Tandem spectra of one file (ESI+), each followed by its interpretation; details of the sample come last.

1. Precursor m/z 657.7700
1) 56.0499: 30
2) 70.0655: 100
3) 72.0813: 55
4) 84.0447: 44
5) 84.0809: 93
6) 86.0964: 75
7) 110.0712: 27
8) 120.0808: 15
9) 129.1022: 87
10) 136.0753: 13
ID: By mass alone: 136.0753 C8H10NO+, 129.1022 C6H13N2O+, 120.0808 C8H10N+, 110.0712 C5H8N3+, 86.0964 C5H12N+, 84.0809 C5H10N+, 84.0447 C4H6NO+, 72.0813 C4H10N+, 70.0655 C4H8N+, 56.0499 C3H6N+. Often a marker: 120.0808 (phenylalanine immonium), 110.0712 (histidine immonium), 86.0964 (leucine or isoleucine immonium); isomers are possible. No confident formula. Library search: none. tR 228 s.

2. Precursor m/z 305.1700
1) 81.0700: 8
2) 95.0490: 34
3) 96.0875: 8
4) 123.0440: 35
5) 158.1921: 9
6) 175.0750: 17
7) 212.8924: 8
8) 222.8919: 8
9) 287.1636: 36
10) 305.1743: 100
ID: By mass alone: 95.0490 C6H7O+, 81.0700 C6H9+. No confident formula. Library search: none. tR 216 s.

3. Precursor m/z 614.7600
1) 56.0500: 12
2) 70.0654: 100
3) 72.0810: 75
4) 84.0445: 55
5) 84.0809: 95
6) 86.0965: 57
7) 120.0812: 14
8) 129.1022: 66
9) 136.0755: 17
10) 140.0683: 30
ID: By mass alone: 136.0755 C8H10NO+, 129.1022 C6H13N2O+, 120.0812 C8H10N+, 86.0965 C5H12N+, 84.0809 C5H10N+, 84.0445 C4H6NO+, 72.0810 C4H10N+, 70.0654 C4H8N+, 56.0500 C3H6N+. Often a marker: 136.0755 (tyrosine immonium), 86.0965 (leucine or isoleucine immonium), 84.0809 (lysine or pipecolate immonium); isomers are possible. No confident formula. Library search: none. tR 236 s.

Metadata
Source: Mus musculus
MS platform: Q Exactive
Study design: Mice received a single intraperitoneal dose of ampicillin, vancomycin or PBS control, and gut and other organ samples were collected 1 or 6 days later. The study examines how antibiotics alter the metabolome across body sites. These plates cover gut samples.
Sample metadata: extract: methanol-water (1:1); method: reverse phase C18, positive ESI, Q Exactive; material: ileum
Data set: ABX 3D Mouse Plates 1-16
Keywords: 3DMouse
MassIVE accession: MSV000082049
